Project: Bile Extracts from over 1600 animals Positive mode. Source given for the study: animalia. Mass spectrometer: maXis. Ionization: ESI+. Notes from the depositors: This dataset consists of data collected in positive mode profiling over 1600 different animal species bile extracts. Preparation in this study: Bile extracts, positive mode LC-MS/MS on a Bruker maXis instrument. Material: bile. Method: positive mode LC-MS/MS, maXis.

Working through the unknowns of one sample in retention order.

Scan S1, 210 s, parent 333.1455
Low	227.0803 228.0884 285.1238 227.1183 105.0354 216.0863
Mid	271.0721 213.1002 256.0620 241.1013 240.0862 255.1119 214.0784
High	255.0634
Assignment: Tentative composition C17H21N2O5+. This scan alone may not settle the call.

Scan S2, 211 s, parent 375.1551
Mid	301.1159 283.1048 [C13H17NO6+•] 227.1158 [C11H17NO4+•] 287.1371 199.1264 213.1053 241.0970 [C14H13N2O2+] 228.0876 [C10H14NO5+] 200.0936 [C12H12N2O+•] 274.1223 315.1338 [C17H19N2O4+ (loss of C2H4O2)] 254.0837 [C18H10N2+•]
High	273.1240 [C15H17N2O3+] 255.1111 [C12H17NO5+•]
Assignment: Ion C19H23N2O6+, likely [M+H]+ of C19H22N2O6; structure open. Estimated probability 0.84.

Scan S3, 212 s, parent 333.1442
Low	227.0664 [C9H11N2O5+] 214.1139 255.1197 138.0546 [C7H8NO2+] 300.0980 275.1145 273.1283 321.1183 213.1100 240.0959
Mid	256.0757 241.0996 227.1258
High	255.0644 [C15H11O4+ (loss of C2H10N2O)]
Assignment: Tentative composition C17H21N2O5+. Estimated probability 0.53.

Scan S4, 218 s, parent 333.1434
Low	210.0905 [C14H12NO+] 241.0955 301.1147 283.1075 [C16H15N2O3+ (loss of CH6O2)] 238.0873 [C15H12NO2+ (loss of C2H9NO3)] 212.0991 242.1033 [C11H16NO5+ (loss of C6H5N)] 268.0836 199.1224
Mid	227.1158 [C11H17NO4+•] 256.1153 240.0889 [C14H12N2O2+•] 227.0851
High	255.1116 [C15H15N2O2+ (loss of C2H6O3)]
Assignment: Ion C17H21N2O5+, likely [M+H]+ of C17H20N2O5; structure open. Estimated probability 0.90.

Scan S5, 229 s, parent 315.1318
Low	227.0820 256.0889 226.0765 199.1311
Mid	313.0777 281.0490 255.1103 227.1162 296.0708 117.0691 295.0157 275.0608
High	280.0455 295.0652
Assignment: Tentative composition C17H19N2O4+. This scan alone may not settle the call. Much of the strong signal is not assigned to this ion.

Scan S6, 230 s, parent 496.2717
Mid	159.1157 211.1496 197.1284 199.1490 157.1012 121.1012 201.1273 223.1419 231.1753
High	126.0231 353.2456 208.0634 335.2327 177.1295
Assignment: Ion C26H42NO6S+, likely [M+H]+ of C26H41NO6S; structure open.

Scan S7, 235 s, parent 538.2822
Low	337.2486 [C22H34NaO+] 520.2914 520.2528 150.0061 503.2450 500.2283 395.2367 149.0104 486.2399 520.2025
Mid	484.2471 502.2539 485.2464
High	148.0046 [C2H7NNaO3S+]
Assignment: Likely Taurocholic acid, CC(CCC(=O)NCCS(=O)(=O)O)C1CCC2C3C(O)CC4CC(O)CCC4(C)C3CC(O)C12C or a close isomer (C26H45NO7S, [M+Na]+). Likely class: Steroids and steroid derivatives. This scan alone may not settle the call. Estimated probability 0.81.
Possible structures for C26H45NO7S [M+Na]+ (probability): Taurocholic acid, CC(CCC(=O)NCCS(=O)(=O)O)C1CCC2C3C(O)CC4CC(O)CCC4(C)C3CC(O)C12C, p=0.43 | taurohyocholic acid, CC(CCC(=O)NCCS(=O)(=O)O)C1CCC2C3C(O)C(O)C4CC(O)CCC4(C)C3CCC12C, p=0.05 | CC(CCC(=O)NCCS(=O)(=O)O)C1CCC2C3C(O)CC4CC(O)CCC4(C)C3C(O)CC12C, p=0.05 | CC(CCC(=O)NCCS(=O)(=O)O)C1CCC2C3C(O)CC4CC(O)CCC4(C)C3(O)CCC12C, p=0.04 | CC(CCC(=O)NCCS(=O)(=O)O)C1CCC2C3CC(O)C4CC(O)CCC4(C)C3CC(O)C12C, p=0.04 | not listed, p=0.39

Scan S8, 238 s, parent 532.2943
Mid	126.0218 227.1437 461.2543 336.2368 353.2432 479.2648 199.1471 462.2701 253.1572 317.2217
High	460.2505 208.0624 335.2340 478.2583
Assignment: Ion C26H46NO8S+, likely [M+H]+ of C26H45NO8S; structure open.

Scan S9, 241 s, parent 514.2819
Mid	227.1434 [C16H19O+] 126.0220 [C2H8NO3S+] 317.2237 460.2499 [C26H38NO4S+ (loss of 3 H2O)] 208.0636 [C7H14NO4S+] 336.2398 478.2605 [C26H40NO5S+ (loss of 2 H2O)] 307.2398 199.1478 [C15H19+] 354.2478 253.1571 243.1388 [C16H19O2+]
High	335.2346 353.2458 [C24H33O2+]
Assignment: Ion formula C26H44NO7S+; adduct and structure open. Likely class: Steroids and steroid derivatives. Estimated probability 1.00.

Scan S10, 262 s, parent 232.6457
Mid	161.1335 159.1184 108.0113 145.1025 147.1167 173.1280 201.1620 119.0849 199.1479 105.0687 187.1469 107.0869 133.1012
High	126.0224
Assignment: Not annotated.

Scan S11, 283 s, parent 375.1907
Low	256.1163 240.0904 212.0959 257.1113 266.0800 268.0782 227.0777 284.1019 242.1050
Mid	283.1070 241.0962 [C14H13N2O2+] 227.1185 [C14H15N2O+] 301.1169 [C16H17N2O4+ (loss of C4H10O)]
High	255.1115 [C15H15N2O2+]
Assignment: Ion C20H27N2O5+, likely [M+H]+ of C20H26N2O5; structure open. Estimated probability 0.76.
Possible structures for C20H26N2O5 [M+H]+ (probability): diethyl 2-(3-oxo-4H-quinoxalin-2-yl)octanedioate, CCOC(=O)CCCCCC(C(=O)OCC)c1nc2ccccc2[nH]c1=O, p=0.12 | CCOC(=O)C(=CNc1cc2c(C)c(C)n(C)c2cc1OC)C(=O)OCC, p=0.07 | not listed, p=0.81

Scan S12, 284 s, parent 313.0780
Low	311.0940 281.0481 109.0921 296.0739 272.9788 281.0175 264.0521 255.0660 267.0775 197.0843
Mid	279.0718 313.0778 [C14H12F3N2O3+ (precursor)] 280.0473
High	295.0674 [C14H10F3N2O2+ (loss of H2O)]
Assignment: Likely 5-Hydroxyflunixin, Cc1c(Nc2ncc(O)cc2C(=O)O)cccc1C(F)(F)F or a close isomer (C14H11F3N2O3, [M+H]+). Estimated probability 0.76.
Possible structures for C14H11F3N2O3 [M+H]+ (probability): 5-Hydroxyflunixin, Cc1c(Nc2ncc(O)cc2C(=O)O)cccc1C(F)(F)F, p=0.47 | Cc1c(Nc2ncccc2C(=O)O)cc(O)cc1C(F)(F)F (in silico), p=0.03 | not listed, p=0.50

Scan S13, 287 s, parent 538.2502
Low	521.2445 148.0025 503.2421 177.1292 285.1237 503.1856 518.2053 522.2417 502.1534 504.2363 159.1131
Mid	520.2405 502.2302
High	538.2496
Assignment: Neutral losses: H2O to 520.2405, 2 H2O to 502.2302. Low-mass fragments fit 159.1131 C7H15N2O2+.

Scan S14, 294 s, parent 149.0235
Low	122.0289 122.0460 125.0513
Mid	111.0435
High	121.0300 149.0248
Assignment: Tentative composition C8H5O3+. This scan alone may not settle the call.

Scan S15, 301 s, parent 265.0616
Low	190.0337 171.0213 [C7H8O3P+ (piece *P(=O)(OC)Oc1ccccc1)] 143.0253 169.0664 215.0240 165.0725 168.0564
Mid	152.0621 [C12H8+•] 153.0690 [C12H9+] 233.0360 [C12H10O3P+ (loss of CH4O)] 159.0208 [C6H8O3P+]
High	189.0312 [C7H10O4P+ (piece *OP(=O)(OC)Oc1ccccc1)] 265.0611 [C13H14O4P+ (precursor)]
Assignment: Likely methyl diphenyl phosphate, COP(=O)(Oc1ccccc1)Oc1ccccc1 (C13H13O4P, [M+H]+). Estimated probability 0.70.
Possible structures for C13H13O4P [M+H]+ (probability): methyl diphenyl phosphate, COP(=O)(Oc1ccccc1)Oc1ccccc1, p=0.70 | not listed, p=0.30

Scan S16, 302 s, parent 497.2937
Mid	339.2679 [C24H35O+] 208.0645 321.2597 [C21H37S+] 161.1318 [C12H17+] 173.1371 199.1494 135.1163 [C10H15+] 175.1465 177.1283 [C12H17O+] 231.1727
High	464.2805 201.1665 [C12H25S+] 215.1800 [C16H23+] 126.0223
Assignment: Tentative composition C27H45O6S+. This scan alone may not settle the call. Estimated probability 0.80.

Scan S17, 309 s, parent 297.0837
Low	259.0680 239.0503
Mid	297.0840 [C14H12F3N2O2+ (precursor)] 280.0756 264.0482
High	279.0748 [C14H10F3N2O+ (loss of H2O)]
Assignment: [M+H]+ of C14H11F3N2O2; best candidate, uncertain: Flunixin, Cc1c(Nc2ncccc2C(=O)O)cccc1C(F)(F)F. This scan alone may not settle the call. Estimated probability 0.58.
Possible structures for C14H11F3N2O2 [M+H]+ (probability): Flunixin, Cc1c(Nc2ncccc2C(=O)O)cccc1C(F)(F)F, p=0.58 | not listed, p=0.42

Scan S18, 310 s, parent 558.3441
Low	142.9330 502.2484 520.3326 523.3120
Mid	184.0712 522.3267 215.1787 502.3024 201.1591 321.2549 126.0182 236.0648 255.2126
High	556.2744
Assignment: Tentative composition C29H52NO7S+.

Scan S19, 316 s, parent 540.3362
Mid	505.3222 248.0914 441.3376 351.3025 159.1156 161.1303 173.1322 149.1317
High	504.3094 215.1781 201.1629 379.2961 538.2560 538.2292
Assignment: Tentative composition C29H50NO6S+.

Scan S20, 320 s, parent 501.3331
Mid	339.2651 [C19H35N2O3+] 323.2737 [C24H35+] 135.1180 208.0638 [C7H14NO4S+] 189.1621 175.1495 279.0773
High	126.0230 466.2985 [C26H44NO4S+ (loss of H2O + NH3)] 297.0837 201.1628 [C15H21+] 464.2825 341.2786 [C19H37N2O3+] 215.1790 [C16H23+]
Assignment: Ion formula C26H49N2O5S+; adduct and structure open. Likely class: Steroids and steroid derivatives. This scan alone may not settle the call. Estimated probability 0.95.

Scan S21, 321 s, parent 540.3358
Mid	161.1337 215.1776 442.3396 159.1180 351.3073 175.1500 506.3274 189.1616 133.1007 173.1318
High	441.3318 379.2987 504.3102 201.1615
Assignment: Tentative composition C29H50NO6S+. This scan alone may not settle the call.

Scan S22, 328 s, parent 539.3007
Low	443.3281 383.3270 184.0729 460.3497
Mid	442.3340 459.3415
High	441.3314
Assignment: Ion formula C27H48NaO7S+; adduct and structure open. This scan alone may not settle the call.

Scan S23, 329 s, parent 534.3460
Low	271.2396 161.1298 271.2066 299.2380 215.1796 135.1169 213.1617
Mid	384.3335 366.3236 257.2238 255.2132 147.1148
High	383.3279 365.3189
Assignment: Ion formula C27H52NO7S+; adduct and structure open. This scan alone may not settle the call.

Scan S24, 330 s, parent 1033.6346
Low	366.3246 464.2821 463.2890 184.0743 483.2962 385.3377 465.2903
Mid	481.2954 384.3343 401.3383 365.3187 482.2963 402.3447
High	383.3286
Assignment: Tentative composition C54H97O14S2+.

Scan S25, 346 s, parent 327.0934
Low	275.0612
Mid	327.0927 [C15H14F3N2O3+ (precursor)] 296.0716 280.0438
High	295.0676 [C14H10F3N2O2+ (loss of CH4O)]
Assignment: Ion C15H14F3N2O3+, likely [M+H]+ of C15H13F3N2O3; structure open. Estimated probability 0.74.
Possible structures for C15H13F3N2O3 [M+H]+ (probability): COC(=O)c1cccnc1Nc1ccc(OC)c(C(F)(F)F)c1, p=0.46 | not listed, p=0.54

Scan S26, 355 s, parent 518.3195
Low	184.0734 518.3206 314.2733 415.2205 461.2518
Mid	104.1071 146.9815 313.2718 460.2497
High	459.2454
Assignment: Ion formula C24H50NNaO7P+; adduct and structure open. This scan alone may not settle the call.

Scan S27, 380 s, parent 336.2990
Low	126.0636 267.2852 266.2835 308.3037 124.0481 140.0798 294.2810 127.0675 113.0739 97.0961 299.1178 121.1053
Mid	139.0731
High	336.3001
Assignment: Tentative composition C20H38N3O+. This scan alone may not settle the call.

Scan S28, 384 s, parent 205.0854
Low	122.0330 175.0380 149.1033 146.9742 121.0563
Mid	121.0293 [C7H5O2+ (loss of C5H8O)] 150.0276
High	149.0228 [C8H5O3+ (loss of C4H8)]
Assignment: Ion C12H13O3+, likely [M+H]+ of C12H12O3; structure open. This scan alone may not settle the call. Estimated probability 0.85.

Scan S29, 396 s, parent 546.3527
Low	546.3568 [C26H54NNaO7P+ (precursor)] 342.3065 125.0042 461.2426 140.0566 185.0749 301.1458
Mid	104.1076 [C5H14NO+] 146.9831 341.3042 [C21H41O3+] 488.2856 544.2701
High	184.0744 487.2773 [C23H45NaO7P+ (loss of C3H9N)]
Assignment: Ion formula C26H54NNaO7P+; adduct and structure open. Likely class: Glycerophospholipids. This scan alone may not settle the call. Estimated probability 0.97.
